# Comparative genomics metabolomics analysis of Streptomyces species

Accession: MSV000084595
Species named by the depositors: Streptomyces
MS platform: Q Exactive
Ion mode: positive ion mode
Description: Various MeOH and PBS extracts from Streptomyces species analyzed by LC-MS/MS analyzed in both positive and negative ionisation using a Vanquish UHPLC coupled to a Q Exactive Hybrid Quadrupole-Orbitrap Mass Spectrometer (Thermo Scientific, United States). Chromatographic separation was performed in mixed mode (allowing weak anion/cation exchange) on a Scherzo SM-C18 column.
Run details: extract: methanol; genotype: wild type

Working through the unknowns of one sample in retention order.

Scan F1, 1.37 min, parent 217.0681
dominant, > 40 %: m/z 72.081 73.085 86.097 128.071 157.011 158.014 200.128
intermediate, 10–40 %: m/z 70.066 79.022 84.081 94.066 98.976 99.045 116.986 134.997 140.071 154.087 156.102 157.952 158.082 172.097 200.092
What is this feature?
Fragments with one fitting formula: 140.071 C7H10NO2+.

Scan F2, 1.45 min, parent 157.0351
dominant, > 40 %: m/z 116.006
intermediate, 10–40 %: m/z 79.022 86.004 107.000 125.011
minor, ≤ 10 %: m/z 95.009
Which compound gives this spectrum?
Ion formula probably C4H13O2S2+. This spectrum alone may not be enough to confirm it. Much of the strong signal is not assigned to this ion.

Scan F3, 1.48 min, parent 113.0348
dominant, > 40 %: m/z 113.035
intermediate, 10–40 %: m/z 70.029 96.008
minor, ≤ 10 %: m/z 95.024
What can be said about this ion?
[M+H]+ of C4H4N2O2, probably Uracil, O=c1cc[nH]c(=O)[nH]1. (p = 0.80).
Peaks:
70.029 = C3H4NO+ loss of HNCO
95.024 = C4H3N2O+ loss of H2O
96.008 = C4H2NO2+ loss of NH3
113.035 = C4H5N2O2+ precursor
Structure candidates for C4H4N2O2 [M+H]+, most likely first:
Uracil, O=c1cc[nH]c(=O)[nH]1: 80%
something else: 20%

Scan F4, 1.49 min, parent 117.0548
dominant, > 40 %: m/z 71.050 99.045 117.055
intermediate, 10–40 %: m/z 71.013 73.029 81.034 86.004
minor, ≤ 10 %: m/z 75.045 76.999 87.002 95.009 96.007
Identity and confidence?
C5H9O3+; most likely C5H8O3 as [M+H]+. No structure assigned. (p = 0.82).
Peaks:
71.013 = C3H3O2+ loss of C2H6O
71.050 = C4H7O+ loss of CH2O2
73.029 = C3H5O2+ loss of C2H4O
75.045 = C3H7O2+ loss of C2H2O
81.034 = C5H5O+ loss of 2 H2O
99.045 = C5H7O2+ loss of H2O
117.055 = C5H9O3+ precursor

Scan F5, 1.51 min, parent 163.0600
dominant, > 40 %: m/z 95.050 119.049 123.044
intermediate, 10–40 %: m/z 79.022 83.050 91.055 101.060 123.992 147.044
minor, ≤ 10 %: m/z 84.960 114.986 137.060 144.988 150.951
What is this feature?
Ion formula C6H11O5+; adduct and structure open. This scan alone may not settle the call. Much of the strong signal is not assigned to this ion.

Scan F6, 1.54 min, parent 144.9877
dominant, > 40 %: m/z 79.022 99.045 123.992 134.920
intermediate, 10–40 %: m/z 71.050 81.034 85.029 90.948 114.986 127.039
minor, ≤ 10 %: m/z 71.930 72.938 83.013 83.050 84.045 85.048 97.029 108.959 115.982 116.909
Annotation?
Unknown.

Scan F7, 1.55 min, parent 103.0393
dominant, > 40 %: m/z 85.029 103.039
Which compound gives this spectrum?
C4H7O3+; most likely C4H6O3 as [M+H]+. No structure assigned. (p = 0.76).
Peaks:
85.029 = C4H5O2+ loss of H2O
103.039 = C4H7O3+ precursor
Structure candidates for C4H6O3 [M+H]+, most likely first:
Acetoacetic acid, CC(=O)CC(=O)O: 14%
something else: 86%

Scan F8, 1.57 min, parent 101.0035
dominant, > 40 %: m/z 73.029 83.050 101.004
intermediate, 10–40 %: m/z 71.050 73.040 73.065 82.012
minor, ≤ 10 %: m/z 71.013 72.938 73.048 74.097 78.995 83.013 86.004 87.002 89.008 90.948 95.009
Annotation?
Unknown.

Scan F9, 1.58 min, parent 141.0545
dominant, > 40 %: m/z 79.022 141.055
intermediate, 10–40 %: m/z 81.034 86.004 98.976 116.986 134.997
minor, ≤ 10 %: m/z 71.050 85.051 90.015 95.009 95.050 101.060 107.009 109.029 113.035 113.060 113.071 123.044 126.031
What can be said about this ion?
C7H9O3+; most likely C7H8O3 as [M+H]+. No structure assigned. Much of the strong signal is not assigned to this ion.

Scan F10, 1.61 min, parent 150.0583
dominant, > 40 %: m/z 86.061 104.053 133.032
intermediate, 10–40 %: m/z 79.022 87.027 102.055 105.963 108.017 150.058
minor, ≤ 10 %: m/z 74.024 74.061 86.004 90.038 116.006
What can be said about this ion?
[M+H]+ of C5H11NO2S, probably Methionine, CSCCC(N)C(=O)O. Likely class: Carboxylic acids and derivatives. (p = 0.85).
Peaks:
74.024 = C2H4NO2+ loss of C3H8S
74.061 = C3H8NO+ loss of C2H4OS
79.022 = C2H7OS+ loss of C3H5NO
86.061 = C4H8NO+ loss of CH4OS
87.027 = C4H7S+ loss of CH5NO2
90.038 = C3H8NS+ loss of C2H4O2
102.055 = C4H8NO2+ loss of CH4S
104.053 = C4H10NS+ loss of CH2O2
133.032 = C5H9O2S+ loss of NH3
150.058 = C5H12NO2S+ precursor
Structure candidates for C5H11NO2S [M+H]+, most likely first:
Methionine, CSCCC(N)C(=O)O: 85%
something else: 15%

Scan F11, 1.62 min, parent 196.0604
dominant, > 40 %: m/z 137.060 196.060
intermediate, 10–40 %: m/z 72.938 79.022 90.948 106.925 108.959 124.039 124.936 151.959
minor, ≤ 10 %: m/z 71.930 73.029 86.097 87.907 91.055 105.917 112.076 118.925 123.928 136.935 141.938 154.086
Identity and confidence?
C9H10NO4+; most likely C9H9NO4 as [M+H]+. No structure assigned.

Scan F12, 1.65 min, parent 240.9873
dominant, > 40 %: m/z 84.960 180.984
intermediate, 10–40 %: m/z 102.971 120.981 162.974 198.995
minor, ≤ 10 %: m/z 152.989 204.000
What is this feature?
Reads as inorganic or metal-containing ion. (p = 0.80)

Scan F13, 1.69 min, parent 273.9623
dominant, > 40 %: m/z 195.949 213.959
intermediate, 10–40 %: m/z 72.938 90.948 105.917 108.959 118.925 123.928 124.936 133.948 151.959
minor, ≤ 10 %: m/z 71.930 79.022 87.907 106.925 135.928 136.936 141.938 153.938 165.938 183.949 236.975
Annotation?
Reads as inorganic or metal-containing ion. (p = 0.80)

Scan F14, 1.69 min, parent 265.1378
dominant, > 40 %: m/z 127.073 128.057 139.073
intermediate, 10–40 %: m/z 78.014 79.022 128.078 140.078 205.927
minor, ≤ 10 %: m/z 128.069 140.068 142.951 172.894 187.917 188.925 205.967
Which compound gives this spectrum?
[M+H]+ of C7H12N12; best candidate, uncertain: Nc1nc(N)nc(NCNc2nc(N)nc(N)n2)n1. (p = 0.62).
Structure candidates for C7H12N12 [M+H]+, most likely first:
Nc1nc(N)nc(NCNc2nc(N)nc(N)n2)n1: 62%
something else: 38%

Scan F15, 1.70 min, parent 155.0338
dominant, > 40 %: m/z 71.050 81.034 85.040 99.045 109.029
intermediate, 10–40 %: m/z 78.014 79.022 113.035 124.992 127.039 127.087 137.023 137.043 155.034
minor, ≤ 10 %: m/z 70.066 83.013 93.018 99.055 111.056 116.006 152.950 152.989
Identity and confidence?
[M+H]+ of C7H6O4; probably patulin, O=C1C=C2C(=CCOC2O)O1 or a near isomer. (p = 0.73).
Peaks:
71.050 = C4H7O+ loss of C3O3
81.034 = C5H5O+ loss of C2H2O3
83.013 = C4H3O2+ loss of C3H4O2
99.045 = C5H7O2+ loss of C2O2
109.029 = C6H5O2+ loss of CH2O2
127.039 = C6H7O3+ loss of CO
137.023 = C7H5O3+ loss of H2O
155.034 = C7H7O4+ precursor
Structure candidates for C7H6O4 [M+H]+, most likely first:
patulin, O=C1C=C2C(=CCOC2O)O1: 48%
neopatulin, O=C1C=C2COC(O)C=C2O1: 6%
something else: 46%

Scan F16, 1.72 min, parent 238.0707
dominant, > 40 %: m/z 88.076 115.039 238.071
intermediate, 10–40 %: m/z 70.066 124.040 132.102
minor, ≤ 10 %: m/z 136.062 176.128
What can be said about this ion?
C11H12NO5+; most likely C11H11NO5 as [M+H]+. No structure assigned. This scan alone may not settle the call. (p = 0.81).
Peaks:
70.066 = C4H8N+
115.039 = C5H7O3+
124.040 = C6H6NO2+
238.071 = C11H12NO5+ precursor

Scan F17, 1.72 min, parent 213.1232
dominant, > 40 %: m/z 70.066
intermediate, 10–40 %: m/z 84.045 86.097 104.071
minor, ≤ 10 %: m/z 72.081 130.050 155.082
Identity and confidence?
[M+H]+ of C10H16N2O3; a weak lead is Pro-Pro, O=C(O)C1CCCN1C(=O)C1CCCN1 or something close to it. (p = 0.63).
Peaks:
70.066 = C4H8N+
72.081 = C4H10N+
84.045 = C4H6NO+
86.097 = C5H12N+
104.071 = C4H10NO2+
130.050 = C5H8NO3+ loss of C5H9N
155.082 = C7H11N2O2+ loss of C3H6O
Structure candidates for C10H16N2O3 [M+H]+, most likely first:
Pro-Pro, O=C(O)C1CCCN1C(=O)C1CCCN1: 63%
something else: 37%

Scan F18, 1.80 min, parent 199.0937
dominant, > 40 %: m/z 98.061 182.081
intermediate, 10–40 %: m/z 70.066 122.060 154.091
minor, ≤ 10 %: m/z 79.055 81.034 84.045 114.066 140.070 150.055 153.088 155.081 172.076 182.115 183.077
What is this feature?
Ion formula probably C6H11N6O2+. This scan alone may not settle the call. Much of the strong signal is not assigned to this ion.

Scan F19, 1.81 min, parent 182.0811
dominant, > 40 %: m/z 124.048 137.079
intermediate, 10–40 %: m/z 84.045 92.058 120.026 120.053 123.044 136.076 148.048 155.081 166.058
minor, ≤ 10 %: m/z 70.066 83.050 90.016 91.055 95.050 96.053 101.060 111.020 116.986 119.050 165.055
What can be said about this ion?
Ion formula C9H12NO3+; adduct and structure open. Much of the strong signal is not assigned to this ion.

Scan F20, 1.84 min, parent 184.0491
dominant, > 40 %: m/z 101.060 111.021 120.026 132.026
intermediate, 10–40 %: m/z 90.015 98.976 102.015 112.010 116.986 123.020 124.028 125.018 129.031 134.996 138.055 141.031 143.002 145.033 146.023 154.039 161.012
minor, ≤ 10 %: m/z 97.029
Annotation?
Losses from the precursor: CH2O to 154.039, C2H4O2 to 124.028. Fragments with one fitting formula: 138.055 C7H8NO2+.

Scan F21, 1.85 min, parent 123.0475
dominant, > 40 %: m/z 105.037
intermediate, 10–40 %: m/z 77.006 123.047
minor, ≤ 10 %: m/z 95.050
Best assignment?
[M+H]+ of C4H10O2S; best candidate, uncertain: Thiodiglycol, OCCSCCO. Likely class: Sulfenyl compounds. (p = 0.51).
Peaks:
77.006 = C2H5OS+ loss of C2H6O
105.037 = C4H9OS+ loss of H2O
123.047 = C4H11O2S+ precursor
Structure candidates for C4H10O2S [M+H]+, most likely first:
Thiodiglycol, OCCSCCO: 51%
something else: 49%

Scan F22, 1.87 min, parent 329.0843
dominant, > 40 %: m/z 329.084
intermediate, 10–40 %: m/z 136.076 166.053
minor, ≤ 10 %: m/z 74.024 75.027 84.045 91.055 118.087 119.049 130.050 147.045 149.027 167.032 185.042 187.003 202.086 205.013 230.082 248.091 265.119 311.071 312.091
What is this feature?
Ion formula C12H18NaO9+; adduct and structure open. This ion alone may not settle the call.
